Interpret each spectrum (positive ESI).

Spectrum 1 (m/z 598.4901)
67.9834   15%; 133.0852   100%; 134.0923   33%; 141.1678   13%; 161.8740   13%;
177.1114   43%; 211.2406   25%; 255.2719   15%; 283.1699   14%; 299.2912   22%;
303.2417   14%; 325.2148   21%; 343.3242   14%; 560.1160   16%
Best ion formula, uncertain: C31H68NO9+. tR 8.0 min.

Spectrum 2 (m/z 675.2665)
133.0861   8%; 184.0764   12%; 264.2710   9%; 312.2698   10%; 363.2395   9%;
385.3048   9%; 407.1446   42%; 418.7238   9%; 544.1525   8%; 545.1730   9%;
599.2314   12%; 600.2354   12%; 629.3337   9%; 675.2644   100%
Precursor loses C2H5NO2 to 600.2354. Small ions: 133.0861 C6H13O3+. Formula: undetermined. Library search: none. tR 8.6 min.

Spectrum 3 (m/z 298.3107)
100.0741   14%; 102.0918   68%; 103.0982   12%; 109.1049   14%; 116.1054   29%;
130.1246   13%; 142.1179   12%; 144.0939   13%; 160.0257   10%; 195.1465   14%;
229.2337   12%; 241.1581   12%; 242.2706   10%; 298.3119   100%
Ion C19H40NO+, likely [M+H]+ of C19H39NO; structure open. tR 8.6 min.

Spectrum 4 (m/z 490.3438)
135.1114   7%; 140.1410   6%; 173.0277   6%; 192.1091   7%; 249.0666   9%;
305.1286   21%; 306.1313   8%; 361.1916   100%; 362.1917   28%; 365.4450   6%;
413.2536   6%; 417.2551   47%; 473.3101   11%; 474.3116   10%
Best ion formula, uncertain: C31H44N3O2+. A better scan would help confirm this. Estimated probability 0.80. tR 9.0 min.

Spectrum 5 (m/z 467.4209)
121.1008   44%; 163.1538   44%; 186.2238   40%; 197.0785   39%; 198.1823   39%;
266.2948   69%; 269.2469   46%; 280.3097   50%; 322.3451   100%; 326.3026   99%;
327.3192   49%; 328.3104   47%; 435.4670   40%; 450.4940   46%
Small ions: 121.1008 C9H13+. Formula: undetermined. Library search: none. tR 9.3 min.

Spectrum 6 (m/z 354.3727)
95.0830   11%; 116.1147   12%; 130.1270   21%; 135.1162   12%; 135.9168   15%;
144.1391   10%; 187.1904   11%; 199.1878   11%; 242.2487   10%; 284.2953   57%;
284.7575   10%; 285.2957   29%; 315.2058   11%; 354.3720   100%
Ion C23H48NO+, likely [M+H]+ of C23H47NO; structure open. tR 9.5 min.

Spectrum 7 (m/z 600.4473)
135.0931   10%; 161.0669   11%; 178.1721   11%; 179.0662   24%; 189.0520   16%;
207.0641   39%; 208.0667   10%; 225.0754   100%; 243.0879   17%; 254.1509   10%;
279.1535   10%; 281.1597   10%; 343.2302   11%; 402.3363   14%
Ion C33H62NO8+, likely [M+NH4]+ of C33H58O8; structure open. A better scan would help confirm this. Estimated probability 0.76. tR 9.5 min.

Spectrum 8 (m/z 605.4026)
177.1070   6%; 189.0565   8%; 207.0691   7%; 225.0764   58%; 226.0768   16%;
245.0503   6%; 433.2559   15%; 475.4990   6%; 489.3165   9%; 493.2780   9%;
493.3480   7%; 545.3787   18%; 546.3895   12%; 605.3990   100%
Precursor loses C2H4O2 to 545.3787. Best ion formula, uncertain: C33H58NaO8+. Another ion of the same compound would help confirm this. Estimated probability 0.62. tR 9.5 min.

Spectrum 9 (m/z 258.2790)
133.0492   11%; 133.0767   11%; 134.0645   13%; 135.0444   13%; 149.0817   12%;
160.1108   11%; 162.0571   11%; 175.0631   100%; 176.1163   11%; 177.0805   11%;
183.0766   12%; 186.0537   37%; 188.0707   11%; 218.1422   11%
Best ion formula, uncertain: C16H36NO+. Some main peaks are unassigned, so the spectrum may be mixed. tR 9.7 min.

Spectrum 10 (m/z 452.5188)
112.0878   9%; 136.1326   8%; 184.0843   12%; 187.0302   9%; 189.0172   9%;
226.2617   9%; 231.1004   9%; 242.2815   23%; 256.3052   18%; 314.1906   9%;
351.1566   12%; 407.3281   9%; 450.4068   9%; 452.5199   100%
Best ion formula, uncertain: C31H66N+. tR 9.8 min.

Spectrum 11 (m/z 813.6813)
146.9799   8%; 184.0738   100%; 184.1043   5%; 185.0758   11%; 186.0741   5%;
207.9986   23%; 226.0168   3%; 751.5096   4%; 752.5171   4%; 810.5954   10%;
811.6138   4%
Ion C47H94N2O6P+, likely [M+H]+ of C47H93N2O6P; structure open. Likely class: Sphingolipids. Estimated probability 0.75. tR 9.8 min.

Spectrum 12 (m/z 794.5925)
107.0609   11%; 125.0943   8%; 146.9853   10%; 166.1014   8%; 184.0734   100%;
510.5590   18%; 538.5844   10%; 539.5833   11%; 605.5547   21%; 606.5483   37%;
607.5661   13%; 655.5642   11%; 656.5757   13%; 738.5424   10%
Formula: undetermined. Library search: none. tR 10.0 min.

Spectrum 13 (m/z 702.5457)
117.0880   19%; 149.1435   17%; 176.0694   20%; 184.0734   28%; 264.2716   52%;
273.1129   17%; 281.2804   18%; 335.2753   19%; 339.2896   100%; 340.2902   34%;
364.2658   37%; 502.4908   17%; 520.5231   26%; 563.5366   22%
The ion is C39H77NO7P+. A better scan would help confirm this. tR 10.1 min.

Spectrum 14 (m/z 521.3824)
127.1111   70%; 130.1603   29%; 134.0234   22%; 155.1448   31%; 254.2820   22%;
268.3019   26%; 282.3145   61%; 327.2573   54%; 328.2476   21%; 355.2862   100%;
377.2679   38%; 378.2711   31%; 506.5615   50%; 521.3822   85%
Best ion formula, uncertain: C29H54NaO6+. Another ion of the same compound would help confirm this. Some main peaks are unassigned, so the spectrum may be mixed. tR 10.1 min.

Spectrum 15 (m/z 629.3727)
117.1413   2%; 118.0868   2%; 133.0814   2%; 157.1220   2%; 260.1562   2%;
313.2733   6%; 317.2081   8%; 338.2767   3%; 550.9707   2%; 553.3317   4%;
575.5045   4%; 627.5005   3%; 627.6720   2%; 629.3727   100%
Small ions: 118.0868 C5H12NO2+. Formula: undetermined. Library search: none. tR 10.4 min.

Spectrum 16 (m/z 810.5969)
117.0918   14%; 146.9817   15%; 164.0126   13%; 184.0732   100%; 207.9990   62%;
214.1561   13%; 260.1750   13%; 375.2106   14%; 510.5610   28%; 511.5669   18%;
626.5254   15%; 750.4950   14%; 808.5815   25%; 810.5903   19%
A weak lead: PC 38:4, C46H84NO8P, [M+H]+. Estimated probability 0.65. tR 10.4 min.

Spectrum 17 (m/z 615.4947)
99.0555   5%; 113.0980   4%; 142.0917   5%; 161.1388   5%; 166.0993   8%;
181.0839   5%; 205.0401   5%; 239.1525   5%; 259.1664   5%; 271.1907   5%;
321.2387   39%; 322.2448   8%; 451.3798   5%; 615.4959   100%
Small ions: 161.1388 C6H17N4O+, 99.0555 C4H7N2O+. Formula: undetermined. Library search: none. tR 10.4 min.

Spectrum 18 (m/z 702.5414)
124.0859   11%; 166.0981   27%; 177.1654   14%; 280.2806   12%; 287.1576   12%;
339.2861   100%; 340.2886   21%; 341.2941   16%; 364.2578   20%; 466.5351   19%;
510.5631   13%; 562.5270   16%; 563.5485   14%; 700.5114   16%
Best ion formula, uncertain: C39H77NO7P+. A better scan would help confirm this. tR 10.5 min.

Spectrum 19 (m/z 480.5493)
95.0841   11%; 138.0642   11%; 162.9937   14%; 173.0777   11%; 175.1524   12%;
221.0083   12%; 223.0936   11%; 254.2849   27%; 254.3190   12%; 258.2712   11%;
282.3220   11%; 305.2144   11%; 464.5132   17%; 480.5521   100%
Best ion formula, uncertain: C33H70N+. tR 10.5 min.

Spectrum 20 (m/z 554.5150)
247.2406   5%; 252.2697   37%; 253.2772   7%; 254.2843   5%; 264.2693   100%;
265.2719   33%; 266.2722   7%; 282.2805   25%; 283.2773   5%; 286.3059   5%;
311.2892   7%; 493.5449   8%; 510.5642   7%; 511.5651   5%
Likely the lipid Cer 34:1;O3 (C34H67NO4, [M+H]+). Estimated probability 0.75. tR 10.6 min.

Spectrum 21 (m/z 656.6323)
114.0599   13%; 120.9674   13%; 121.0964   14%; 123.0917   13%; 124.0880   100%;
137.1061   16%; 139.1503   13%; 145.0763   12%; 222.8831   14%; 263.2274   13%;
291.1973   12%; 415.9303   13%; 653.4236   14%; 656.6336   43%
Best ion formula, uncertain: C42H83NNaO2+. Another ion of the same compound would help confirm this. tR 10.9 min.

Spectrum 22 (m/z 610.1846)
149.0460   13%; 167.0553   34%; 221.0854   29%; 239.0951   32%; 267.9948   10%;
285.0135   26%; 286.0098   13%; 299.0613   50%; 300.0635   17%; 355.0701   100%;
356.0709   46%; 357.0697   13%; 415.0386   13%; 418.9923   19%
Likely siloxane background ion. Estimated probability 0.95. tR 10.9 min.

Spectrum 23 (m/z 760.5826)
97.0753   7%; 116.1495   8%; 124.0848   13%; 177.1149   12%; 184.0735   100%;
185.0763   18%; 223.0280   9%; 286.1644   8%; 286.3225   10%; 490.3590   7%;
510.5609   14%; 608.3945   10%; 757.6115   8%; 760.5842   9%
Likely the lipid PC 34:1 (C42H82NO8P, [M+H]+). Estimated probability 0.75. tR 11.2 min.

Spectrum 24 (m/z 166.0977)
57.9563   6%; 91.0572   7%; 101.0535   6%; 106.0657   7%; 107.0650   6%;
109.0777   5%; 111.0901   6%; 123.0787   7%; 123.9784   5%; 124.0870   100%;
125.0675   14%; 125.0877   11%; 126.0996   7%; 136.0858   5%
Precursor loses C2H2O to 124.0870. Ion C8H12N3O+, likely [M+H]+ of C8H11N3O; structure open. A better scan would help confirm this. Estimated probability 0.88. tR 11.2 min.

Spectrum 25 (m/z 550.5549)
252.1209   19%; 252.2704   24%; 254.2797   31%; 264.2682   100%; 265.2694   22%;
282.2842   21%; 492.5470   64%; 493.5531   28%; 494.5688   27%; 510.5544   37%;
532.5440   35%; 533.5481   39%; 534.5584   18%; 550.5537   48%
Precursor loses H2O to 532.5440. Best ion formula, uncertain: C36H72NO2+. Some main peaks are unassigned, so the spectrum may be mixed. tR 11.5 min.

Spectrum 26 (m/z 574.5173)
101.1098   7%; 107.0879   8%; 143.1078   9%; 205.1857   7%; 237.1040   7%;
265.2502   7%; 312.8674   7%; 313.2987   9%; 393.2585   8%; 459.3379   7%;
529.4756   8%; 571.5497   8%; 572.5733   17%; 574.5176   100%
The ion is C35H69NNaO3+. Another ion of the same compound would help confirm this. tR 11.5 min.

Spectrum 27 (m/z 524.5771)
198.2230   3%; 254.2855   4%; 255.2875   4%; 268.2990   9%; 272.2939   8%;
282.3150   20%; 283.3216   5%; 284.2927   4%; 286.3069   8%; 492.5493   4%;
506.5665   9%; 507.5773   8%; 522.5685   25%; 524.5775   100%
Precursor loses H2O to 506.5665, CH4O to 492.5493. Peaks explained: 506.5665 C35H72N+, 282.3150 C19H40N+. Best ion formula, uncertain: C35H74NO+. Estimated probability 0.82. tR 11.8 min.
Chance of each structure for C35H73NO [M+H]+: N-heptadecyl-N-octadecylhydroxylamine, CCCCCCCCCCCCCCCCCCN(O)CCCCCCCCCCCCCCCCC: 0.14 | something else: 0.86

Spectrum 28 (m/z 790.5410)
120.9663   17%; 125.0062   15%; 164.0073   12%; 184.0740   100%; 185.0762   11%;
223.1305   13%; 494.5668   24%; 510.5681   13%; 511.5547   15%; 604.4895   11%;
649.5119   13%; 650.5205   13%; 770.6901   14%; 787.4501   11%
Best ion formula, uncertain: C45H77NO8P+. tR 12.0 min.

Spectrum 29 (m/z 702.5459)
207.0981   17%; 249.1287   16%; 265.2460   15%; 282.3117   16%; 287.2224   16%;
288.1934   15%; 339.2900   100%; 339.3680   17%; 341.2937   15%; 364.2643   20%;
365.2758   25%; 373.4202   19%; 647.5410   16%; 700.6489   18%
Best ion formula, uncertain: C39H77NO7P+. A better scan would help confirm this. tR 12.0 min.

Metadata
Organism listed for the study: Pseudomonas aeruginosa group
Instrument: maXis
Sample metadata: health: cystic fibrosis; material: sputum culture in artificial CF medium; setting: pH 5
Dataset: WinCF pH Experiments
Tags: cystic fibrosis
